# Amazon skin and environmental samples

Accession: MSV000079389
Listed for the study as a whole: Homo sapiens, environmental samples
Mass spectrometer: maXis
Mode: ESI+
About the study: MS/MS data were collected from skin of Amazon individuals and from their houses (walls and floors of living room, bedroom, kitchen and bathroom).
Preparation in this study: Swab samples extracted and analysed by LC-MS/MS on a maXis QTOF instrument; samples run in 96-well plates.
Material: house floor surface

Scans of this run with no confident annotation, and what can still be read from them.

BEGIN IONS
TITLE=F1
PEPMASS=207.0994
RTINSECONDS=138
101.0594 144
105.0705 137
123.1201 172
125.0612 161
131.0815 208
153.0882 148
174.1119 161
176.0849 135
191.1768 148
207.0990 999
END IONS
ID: Tentative composition C10H16NaO3+.

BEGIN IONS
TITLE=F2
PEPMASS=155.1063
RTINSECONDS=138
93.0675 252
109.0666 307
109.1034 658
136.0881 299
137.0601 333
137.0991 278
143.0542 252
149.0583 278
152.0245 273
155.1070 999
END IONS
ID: Tentative composition C9H15O2+.

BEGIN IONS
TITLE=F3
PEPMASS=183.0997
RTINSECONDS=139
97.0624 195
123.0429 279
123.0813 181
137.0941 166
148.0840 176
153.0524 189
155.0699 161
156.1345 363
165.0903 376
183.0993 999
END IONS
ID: Tentative composition C6H11N6O+. A better scan would help confirm this.
